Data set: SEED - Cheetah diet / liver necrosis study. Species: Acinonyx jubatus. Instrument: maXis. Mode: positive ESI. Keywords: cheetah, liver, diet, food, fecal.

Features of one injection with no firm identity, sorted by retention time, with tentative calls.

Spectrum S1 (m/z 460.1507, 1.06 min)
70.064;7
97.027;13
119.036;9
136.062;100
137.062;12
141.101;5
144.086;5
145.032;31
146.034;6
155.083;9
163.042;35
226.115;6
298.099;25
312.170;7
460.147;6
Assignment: Neutral losses: C6H10O5 to 298.099. Small ions: 70.064 C4H8N+. Tentative formulas, best first: C22H26N3O6S+ (score 0.12, explains 96%).

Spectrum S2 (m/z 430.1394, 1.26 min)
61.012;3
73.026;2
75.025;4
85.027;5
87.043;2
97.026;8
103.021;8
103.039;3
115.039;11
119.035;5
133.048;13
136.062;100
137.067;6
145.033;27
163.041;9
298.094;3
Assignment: Ion C16H24N5O7S+, likely [M+H]+ of C16H23N5O7S; structure open. (p = 0.87).
Structure candidates for C16H23N5O7S [M+H]+, most likely first: CSCC1OC(n2cnc3c(NC4OC(CO)C(O)C4O)ncnc32)C(O)C1O (in silico): 0.20; something else: 0.80
Annotated peaks: m/z 85.027 C4H5O2+; m/z 103.021 C4H7OS+; m/z 115.039 C5H7O3+; m/z 133.048 C5H9O4+; m/z 136.062 C5H6N5+; m/z 145.033 C6H9O2S+; m/z 163.041 C6H11O3S+

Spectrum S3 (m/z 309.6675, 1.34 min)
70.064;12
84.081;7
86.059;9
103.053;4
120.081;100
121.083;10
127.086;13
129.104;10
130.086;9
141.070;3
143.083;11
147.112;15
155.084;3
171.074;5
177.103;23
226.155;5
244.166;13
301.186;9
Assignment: Small ions: 86.059 C4H8NO+, 84.081 C5H10N+, 70.064 C4H8N+.

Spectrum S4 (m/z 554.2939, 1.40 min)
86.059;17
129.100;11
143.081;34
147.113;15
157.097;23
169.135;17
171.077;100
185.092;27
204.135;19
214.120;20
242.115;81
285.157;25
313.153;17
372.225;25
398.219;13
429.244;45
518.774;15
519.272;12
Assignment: Small ions: 169.135 C9H17N2O+, 86.059 C4H8NO+.

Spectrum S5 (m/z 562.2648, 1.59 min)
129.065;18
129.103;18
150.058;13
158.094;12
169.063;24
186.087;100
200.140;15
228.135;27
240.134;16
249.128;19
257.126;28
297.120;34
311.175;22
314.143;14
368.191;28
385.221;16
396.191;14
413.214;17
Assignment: Unknown.

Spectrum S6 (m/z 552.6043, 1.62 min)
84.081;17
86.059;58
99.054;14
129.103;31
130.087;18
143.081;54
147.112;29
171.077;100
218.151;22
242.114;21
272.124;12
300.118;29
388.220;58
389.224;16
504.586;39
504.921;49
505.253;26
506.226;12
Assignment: Small ions: 129.103 C6H13N2O+, 86.059 C4H8NO+, 84.081 C5H10N+. Possible markers: 84.081 (lysine or pipecolate immonium).

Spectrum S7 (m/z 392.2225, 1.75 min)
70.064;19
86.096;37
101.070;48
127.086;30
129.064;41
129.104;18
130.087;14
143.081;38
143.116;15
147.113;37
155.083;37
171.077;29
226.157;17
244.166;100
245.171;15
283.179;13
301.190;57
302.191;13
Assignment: Small ions: 101.070 C4H9N2O+, 86.096 C5H12N+, 70.064 C4H8N+. Possible markers: 86.096 (leucine or isoleucine immonium), 70.064 (proline immonium).

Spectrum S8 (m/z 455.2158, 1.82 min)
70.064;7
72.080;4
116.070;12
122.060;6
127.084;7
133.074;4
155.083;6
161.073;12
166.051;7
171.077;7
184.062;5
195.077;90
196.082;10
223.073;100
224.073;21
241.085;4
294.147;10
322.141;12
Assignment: Small ions: 116.070 C5H10NO2+, 70.064 C4H8N+.

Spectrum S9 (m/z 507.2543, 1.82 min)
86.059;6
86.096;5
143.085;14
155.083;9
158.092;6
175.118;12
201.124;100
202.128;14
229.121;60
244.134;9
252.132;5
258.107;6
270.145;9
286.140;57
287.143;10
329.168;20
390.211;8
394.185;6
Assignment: Small ions: 86.096 C5H12N+, 86.059 C4H8NO+.

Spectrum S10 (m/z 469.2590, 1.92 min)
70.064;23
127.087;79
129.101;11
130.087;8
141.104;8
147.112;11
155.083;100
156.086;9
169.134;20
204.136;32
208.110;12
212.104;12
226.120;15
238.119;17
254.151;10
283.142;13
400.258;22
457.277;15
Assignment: Small ions: 130.087 C6H12NO2+, 70.064 C4H8N+. Possible markers: 70.064 (proline immonium).

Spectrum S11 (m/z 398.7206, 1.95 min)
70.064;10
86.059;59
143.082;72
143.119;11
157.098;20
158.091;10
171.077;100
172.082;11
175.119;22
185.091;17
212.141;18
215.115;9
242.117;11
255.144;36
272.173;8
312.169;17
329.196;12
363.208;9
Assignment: Small ions: 143.119 C7H15N2O+, 86.059 C4H8NO+, 70.064 C4H8N+.

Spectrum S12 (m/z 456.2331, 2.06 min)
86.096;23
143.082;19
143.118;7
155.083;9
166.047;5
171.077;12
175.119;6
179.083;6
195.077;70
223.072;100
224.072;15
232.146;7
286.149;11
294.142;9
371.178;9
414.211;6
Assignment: Small ions: 86.096 C5H12N+. Possible markers: 86.096 (leucine or isoleucine immonium). Tentative formulas, best first: C21H34N3O8+ (score 0.11, explains 100%).

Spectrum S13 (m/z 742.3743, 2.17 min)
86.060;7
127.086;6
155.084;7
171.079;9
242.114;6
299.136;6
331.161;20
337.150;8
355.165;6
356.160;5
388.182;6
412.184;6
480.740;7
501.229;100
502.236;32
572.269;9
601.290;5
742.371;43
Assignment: Small ions: 86.060 C4H8NO+.

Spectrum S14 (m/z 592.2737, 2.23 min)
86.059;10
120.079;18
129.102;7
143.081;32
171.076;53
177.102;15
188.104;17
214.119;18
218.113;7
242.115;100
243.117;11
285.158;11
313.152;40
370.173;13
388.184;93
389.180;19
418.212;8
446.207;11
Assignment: Ion C26H38N7O9+, likely [M+H]+ of C26H37N7O9; structure open. (p = 0.80).
Structure candidates for C26H37N7O9 [M+H]+, most likely first: CC(NC(=O)CNC(=O)C1CC(O)CN1C(=O)C(Cc1ccccc1)NC(=O)CN)C(=O)NC(C)C(=O)NCC(=O)O (in silico): 0.15; something else: 0.85
Annotated peaks: m/z 86.059 C4H8NO+; m/z 120.079 C8H10N+; m/z 129.102 C6H13N2O+; m/z 143.081 C6H11N2O2+; m/z 171.076 C7H11N2O3+; m/z 177.102 C10H13N2O+; m/z 214.119 C9H16N3O3+; m/z 285.158 C17H21N2O2+; m/z 446.207 C19H32N3O9+

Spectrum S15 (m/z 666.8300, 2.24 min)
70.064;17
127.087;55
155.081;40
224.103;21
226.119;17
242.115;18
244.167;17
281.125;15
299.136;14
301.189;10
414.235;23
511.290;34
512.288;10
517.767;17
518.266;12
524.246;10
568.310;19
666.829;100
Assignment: Small ions: 70.064 C4H8N+. Possible markers: 70.064 (proline immonium).

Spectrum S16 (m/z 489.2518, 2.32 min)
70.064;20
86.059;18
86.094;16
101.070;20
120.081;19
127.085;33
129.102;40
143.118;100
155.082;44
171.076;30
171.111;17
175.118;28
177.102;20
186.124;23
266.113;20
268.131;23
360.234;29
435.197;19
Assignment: Small ions: 101.070 C4H9N2O+, 86.094 C5H12N+, 86.059 C4H8NO+, 70.064 C4H8N+. Possible markers: 86.094 (leucine or isoleucine immonium), 70.064 (proline immonium).

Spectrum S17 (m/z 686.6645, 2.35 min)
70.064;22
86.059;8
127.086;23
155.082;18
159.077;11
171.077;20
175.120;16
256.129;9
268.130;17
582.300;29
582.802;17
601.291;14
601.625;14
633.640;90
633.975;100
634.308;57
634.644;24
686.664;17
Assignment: Small ions: 86.059 C4H8NO+, 70.064 C4H8N+. Possible markers: 70.064 (proline immonium).

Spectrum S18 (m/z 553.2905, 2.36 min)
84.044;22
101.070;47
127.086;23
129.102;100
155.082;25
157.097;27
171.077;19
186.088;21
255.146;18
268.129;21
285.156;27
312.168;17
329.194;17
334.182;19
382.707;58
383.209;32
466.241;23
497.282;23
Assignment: Small ions: 101.070 C4H9N2O+.

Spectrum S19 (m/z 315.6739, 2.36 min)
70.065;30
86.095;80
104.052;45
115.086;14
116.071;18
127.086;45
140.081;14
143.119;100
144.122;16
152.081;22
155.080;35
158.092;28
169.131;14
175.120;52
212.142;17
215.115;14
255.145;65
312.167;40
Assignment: Small ions: 115.086 C5H11N2O+, 86.095 C5H12N+, 70.065 C4H8N+. Possible markers: 86.095 (leucine or isoleucine immonium), 70.065 (proline immonium).

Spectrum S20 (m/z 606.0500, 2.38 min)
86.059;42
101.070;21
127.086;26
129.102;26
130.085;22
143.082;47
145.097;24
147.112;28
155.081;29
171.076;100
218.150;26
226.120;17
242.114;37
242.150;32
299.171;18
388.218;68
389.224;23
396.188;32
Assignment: Small ions: 101.070 C4H9N2O+, 86.059 C4H8NO+.

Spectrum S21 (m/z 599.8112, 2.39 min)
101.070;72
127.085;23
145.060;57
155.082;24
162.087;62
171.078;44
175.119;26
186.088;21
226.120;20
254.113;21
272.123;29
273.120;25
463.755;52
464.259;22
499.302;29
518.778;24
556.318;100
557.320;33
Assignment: Small ions: 101.070 C4H9N2O+.

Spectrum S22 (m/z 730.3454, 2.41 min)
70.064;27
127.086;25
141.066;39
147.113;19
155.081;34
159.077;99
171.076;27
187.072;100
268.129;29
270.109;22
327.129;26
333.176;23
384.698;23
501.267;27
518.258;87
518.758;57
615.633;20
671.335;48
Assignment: Small ions: 70.064 C4H8N+. Possible markers: 70.064 (proline immonium).

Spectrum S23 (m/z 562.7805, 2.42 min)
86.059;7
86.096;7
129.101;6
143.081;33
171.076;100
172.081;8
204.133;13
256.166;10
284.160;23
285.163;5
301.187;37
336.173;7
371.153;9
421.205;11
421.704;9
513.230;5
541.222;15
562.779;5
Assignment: Small ions: 86.096 C5H12N+, 86.059 C4H8NO+.

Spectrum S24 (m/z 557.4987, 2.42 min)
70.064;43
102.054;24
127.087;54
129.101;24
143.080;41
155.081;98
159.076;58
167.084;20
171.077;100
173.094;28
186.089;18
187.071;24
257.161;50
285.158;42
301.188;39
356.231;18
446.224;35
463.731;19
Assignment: Small ions: 102.054 C4H8NO2+, 70.064 C4H8N+. Possible markers: 70.064 (proline immonium).

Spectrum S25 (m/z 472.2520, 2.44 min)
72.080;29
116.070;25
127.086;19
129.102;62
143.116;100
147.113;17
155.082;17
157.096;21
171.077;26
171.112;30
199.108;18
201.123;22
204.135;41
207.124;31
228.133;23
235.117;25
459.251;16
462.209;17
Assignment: Small ions: 116.070 C5H10NO2+, 72.080 C4H10N+.
